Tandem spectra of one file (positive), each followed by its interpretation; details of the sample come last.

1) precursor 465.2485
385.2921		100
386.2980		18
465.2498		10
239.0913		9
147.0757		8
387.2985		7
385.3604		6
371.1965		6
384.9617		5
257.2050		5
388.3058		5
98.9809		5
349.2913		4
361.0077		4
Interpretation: Tentatively CCCCCCCCCCCCOCCOCCOCCOCCOS(=O)(=O)O or a related isomer (C20H42O8S, [M+Na]+). Class: Organic sulfuric acids and derivatives. Another ion of the same compound would help confirm this. Estimated probability 0.69. Elutes at 6.2 min.
Peak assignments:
- 349.2913: C19H41O5+
- 385.2921: C20H42NaO5+ loss of SO3
- 465.2498: C20H42NaO8S+ (precursor)

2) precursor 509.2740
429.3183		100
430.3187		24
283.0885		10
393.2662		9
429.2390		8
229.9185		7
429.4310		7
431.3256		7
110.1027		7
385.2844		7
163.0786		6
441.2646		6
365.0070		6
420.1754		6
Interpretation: Tentatively C12-alkyl-5-ethoxy-sulfate, CCCCCCCCCCCCOCCOCCOCCOCCOCCOS(=O)(=O)O or a related isomer (C22H46O9S, [M+Na]+). Class: Organic sulfuric acids and derivatives. Another ion of the same compound would help confirm this. Estimated probability 0.64. Elutes at 6.3 min.
Peak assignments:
- 163.0786: C7H15O2S+
- 393.2662: C20H41O5S+
- 429.3183: C22H46NaO6+ loss of SO3

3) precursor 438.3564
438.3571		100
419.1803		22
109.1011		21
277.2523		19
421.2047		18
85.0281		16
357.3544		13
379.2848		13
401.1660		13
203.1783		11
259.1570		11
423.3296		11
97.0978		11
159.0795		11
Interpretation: Best ion formula, uncertain: C26H48NO4+. This scan alone may not settle the call. Elutes at 6.4 min.

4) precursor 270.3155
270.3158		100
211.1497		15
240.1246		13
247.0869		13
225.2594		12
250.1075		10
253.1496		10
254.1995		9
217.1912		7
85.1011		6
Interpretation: Best ion formula, uncertain: C18H40N+. Elutes at 6.5 min.

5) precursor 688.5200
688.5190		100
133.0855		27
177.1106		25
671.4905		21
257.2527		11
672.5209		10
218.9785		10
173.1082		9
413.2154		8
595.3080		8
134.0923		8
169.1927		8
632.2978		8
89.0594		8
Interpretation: Best ion formula, uncertain: C34H74NO12+. Elutes at 6.6 min.

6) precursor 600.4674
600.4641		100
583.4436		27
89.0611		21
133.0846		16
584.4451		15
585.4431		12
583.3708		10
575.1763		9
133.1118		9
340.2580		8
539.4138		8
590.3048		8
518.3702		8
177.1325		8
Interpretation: Composition C30H66NO10+; not identified further. Elutes at 6.6 min.

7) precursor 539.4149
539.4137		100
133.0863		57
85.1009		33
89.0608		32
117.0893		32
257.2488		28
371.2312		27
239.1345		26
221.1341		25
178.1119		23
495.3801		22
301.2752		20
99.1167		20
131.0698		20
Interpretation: C28H59O9+; most likely C28H58O9 as [M+H]+. No structure assigned. Elutes at 6.6 min.

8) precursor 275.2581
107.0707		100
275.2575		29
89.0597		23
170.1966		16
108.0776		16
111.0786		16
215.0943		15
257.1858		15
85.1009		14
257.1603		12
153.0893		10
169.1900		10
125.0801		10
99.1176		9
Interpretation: C16H35O3+; most likely C16H34O3 as [M+H]+. No structure assigned. Estimated probability 0.73. Elutes at 6.7 min.
Peak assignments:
- 85.1009: C6H13+
- 99.1176: C7H15+
- 107.0707: C4H11O3+
- 111.0786: C7H11O+
- 275.2575: C16H35O3+ (precursor)
Structure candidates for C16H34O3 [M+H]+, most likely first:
- 2-(2-dodecoxyethoxy)ethanol, CCCCCCCCCCCCOCCOCCO 0.46
- none of these 0.54

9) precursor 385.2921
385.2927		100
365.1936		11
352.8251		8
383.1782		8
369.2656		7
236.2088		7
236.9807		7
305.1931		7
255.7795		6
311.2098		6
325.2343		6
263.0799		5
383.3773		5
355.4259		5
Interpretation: Best ion formula, uncertain: C20H42NaO5+. Another ion of the same compound would help confirm this. Elutes at 6.7 min.

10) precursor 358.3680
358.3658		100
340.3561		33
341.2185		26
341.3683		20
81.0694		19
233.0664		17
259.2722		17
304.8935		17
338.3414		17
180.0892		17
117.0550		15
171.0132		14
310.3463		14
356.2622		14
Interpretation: Best ion formula, uncertain: C22H48NO2+. Elutes at 6.8 min.

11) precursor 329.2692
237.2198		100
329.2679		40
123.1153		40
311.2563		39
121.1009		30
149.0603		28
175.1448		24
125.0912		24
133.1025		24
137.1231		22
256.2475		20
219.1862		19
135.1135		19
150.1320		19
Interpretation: A weak lead: MG 16:1, C19H36O4, [M+H]+. Elutes at 6.8 min.

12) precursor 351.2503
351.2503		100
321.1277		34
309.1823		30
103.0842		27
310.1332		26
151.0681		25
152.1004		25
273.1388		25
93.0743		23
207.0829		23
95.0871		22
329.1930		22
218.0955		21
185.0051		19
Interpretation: Composition C19H36NaO4+; not identified further. Another ion of the same compound would help confirm this. Some main peaks are unassigned, so the spectrum may be mixed. Elutes at 6.8 min.

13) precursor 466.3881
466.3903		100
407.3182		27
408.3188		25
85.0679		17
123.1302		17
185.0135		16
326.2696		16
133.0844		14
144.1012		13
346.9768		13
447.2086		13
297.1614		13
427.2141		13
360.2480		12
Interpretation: Best ion formula, uncertain: C28H52NO4+. This scan alone may not settle the call. Elutes at 6.9 min.

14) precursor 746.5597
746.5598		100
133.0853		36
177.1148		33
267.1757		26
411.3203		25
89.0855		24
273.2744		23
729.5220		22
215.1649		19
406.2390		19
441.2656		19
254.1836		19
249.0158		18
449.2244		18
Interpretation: Best ion formula, uncertain: C37H80NO13+. This scan alone may not settle the call. Elutes at 6.9 min.

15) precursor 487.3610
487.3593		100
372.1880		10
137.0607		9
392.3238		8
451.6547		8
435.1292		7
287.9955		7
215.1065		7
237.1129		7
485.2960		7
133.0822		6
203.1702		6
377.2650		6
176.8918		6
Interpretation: Best ion formula, uncertain: C25H52NaO7+. Another ion of the same compound would help confirm this. Elutes at 6.9 min.

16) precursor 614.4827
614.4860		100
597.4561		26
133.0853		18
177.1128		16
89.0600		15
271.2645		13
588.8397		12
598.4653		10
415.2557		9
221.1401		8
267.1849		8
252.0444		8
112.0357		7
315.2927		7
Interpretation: Best ion formula, uncertain: C31H68NO10+. Elutes at 7.0 min.

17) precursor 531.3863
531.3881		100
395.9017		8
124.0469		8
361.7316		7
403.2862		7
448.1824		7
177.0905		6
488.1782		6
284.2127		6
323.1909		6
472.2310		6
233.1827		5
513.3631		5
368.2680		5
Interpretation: Best ion formula, uncertain: C27H56NaO8+. Another ion of the same compound would help confirm this. Elutes at 7.0 min.

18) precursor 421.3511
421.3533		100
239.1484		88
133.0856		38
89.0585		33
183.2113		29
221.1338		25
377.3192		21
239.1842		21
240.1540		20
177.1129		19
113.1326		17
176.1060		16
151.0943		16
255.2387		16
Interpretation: C23H49O6+; most likely C23H48O6 as [M+H]+. No structure assigned. Class: Organooxygen compounds. Estimated probability 0.81. Elutes at 7.0 min.
Peak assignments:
- 113.1326: C8H17+
- 183.2113: C13H27+
- 239.1484: C10H23O6+
- 421.3533: C23H49O6+ (precursor)
Structure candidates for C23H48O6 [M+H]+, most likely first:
- 2-[2-[2-[2-(2-tridecoxyethoxy)ethoxy]ethoxy]ethoxy]ethanol, CCCCCCCCCCCCCOCCOCCOCCOCCOCCO 0.30
- CCCCCCCOCCOCCOCCOCCOCCOCCCCCC 0.07
- CCCCCCCCOCCOCCOCCOCCOCCOCCCCC 0.05
- CCCCCCCC(CCCCC)OCCOCCOCCOCCOCCO 0.05
- CCCCCCCCC(CCCC)OCCOCCOCCOCCOCCO 0.04
- none of these 0.49

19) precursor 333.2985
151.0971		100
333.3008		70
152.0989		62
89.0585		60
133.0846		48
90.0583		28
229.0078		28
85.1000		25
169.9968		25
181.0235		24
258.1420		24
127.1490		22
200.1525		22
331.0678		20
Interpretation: Best ion formula, uncertain: C19H41O4+. Some main peaks are unassigned, so the spectrum may be mixed. Elutes at 7.1 min.

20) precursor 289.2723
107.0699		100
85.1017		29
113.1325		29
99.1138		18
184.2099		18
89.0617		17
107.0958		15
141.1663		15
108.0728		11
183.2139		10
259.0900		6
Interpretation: C17H37O3+; most likely C17H36O3 as [M+H]+. No structure assigned. This scan alone may not settle the call. Estimated probability 0.89. Elutes at 7.1 min.
Peak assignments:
- 85.1017: C6H13+
- 107.0699: C4H11O3+
- 113.1325: C8H17+
Structure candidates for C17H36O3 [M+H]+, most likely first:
- 2-(2-tridecoxyethoxy)ethanol, CCCCCCCCCCCCCOCCOCCO 0.10
- none of these 0.90

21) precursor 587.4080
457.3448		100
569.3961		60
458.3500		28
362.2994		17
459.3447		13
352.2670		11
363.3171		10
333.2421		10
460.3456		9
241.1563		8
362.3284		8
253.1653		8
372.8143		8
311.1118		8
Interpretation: Losses from the precursor: H2O to 569.3961. Candidate ion formulas, none certain: C34H55N2O6+, score 0.19. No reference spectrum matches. Elutes at 7.1 min.

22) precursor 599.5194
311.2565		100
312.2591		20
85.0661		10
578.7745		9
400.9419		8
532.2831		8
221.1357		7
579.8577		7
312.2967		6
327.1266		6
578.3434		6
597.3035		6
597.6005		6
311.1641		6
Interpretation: C34H72NaO6+; most likely C17H36O3 as [2M+Na]+. No structure assigned. Another ion of the same compound would help confirm this. Estimated probability 0.82. Elutes at 7.1 min.
Peak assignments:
- 85.0661: C5H9O+

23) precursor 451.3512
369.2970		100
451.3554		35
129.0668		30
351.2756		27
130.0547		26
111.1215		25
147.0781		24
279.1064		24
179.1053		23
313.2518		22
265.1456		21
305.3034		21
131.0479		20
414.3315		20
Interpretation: Candidate ion formulas, none certain: C26H47N2O4+, score 0.17. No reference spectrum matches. Elutes at 7.1 min.

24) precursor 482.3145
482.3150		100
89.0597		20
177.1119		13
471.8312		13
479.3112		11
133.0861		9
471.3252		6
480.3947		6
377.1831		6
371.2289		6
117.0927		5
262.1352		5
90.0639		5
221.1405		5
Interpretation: Fragments with one fitting formula: 117.0927 C6H13O2+, 89.0597 C4H9O2+. Commonly read as 89.0597 (polyethylene glycol unit), though other structures fit. No formula scored well. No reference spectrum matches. Elutes at 7.1 min.

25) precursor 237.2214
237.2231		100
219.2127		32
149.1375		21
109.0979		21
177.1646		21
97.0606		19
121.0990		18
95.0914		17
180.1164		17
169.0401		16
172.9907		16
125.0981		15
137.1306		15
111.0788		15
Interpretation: Composition C16H29O+; not identified further. Some main peaks are unassigned, so the spectrum may be mixed. Elutes at 7.2 min.

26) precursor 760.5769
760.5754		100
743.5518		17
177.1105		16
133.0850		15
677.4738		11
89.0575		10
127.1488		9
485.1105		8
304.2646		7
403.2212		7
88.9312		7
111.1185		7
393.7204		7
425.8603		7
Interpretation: Best ion formula, uncertain: C38H82NO13+. Elutes at 7.2 min.

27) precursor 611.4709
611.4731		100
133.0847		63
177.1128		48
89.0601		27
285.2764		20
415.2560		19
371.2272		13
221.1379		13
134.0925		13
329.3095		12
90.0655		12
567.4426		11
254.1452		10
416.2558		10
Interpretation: Tentatively CCCCCCCCCCCCCCOCCOCCOCCOCCOCCOCCOCCOCCOCCO or a related isomer (C32H66O10, [M+H]+). Class: Organooxygen compounds. Estimated probability 0.66. Elutes at 7.3 min.
Peak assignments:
- 89.0601: C4H9O2+
- 133.0847: C6H13O3+
- 177.1128: C8H17O4+
- 221.1379: C10H21O5+
- 285.2764: C18H37O2+
- 371.2272: C16H35O9+
- 415.2560: C18H39O10+
- 567.4426: C30H63O9+ loss of C2H4O
- 611.4731: C32H67O10+ (precursor)
Structure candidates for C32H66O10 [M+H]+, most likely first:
- CCCCCCCCCCCCCCOCCOCCOCCOCCOCCOCCOCCOCCOCCO 0.66
- none of these 0.34

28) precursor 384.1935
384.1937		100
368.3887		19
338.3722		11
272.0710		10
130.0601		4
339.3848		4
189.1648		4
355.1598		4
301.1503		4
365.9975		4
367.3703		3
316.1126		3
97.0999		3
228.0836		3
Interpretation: Composition C24H27NNaO2+; not identified further. Another ion of the same compound would help confirm this. Elutes at 7.3 min.

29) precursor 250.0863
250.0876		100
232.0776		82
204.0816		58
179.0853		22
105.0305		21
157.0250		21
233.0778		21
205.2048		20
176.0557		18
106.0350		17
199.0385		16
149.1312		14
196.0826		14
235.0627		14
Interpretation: C16H12NO2+; most likely C16H11NO2 as [M+H]+. No structure assigned. Elutes at 7.3 min.

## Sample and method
Species: Homo sapiens
MS platform: maXis
Clinical group: healthy
Method: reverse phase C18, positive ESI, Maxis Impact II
Material: skin swab, armpit
Time: Week 7
Title: Lululemon clothes study
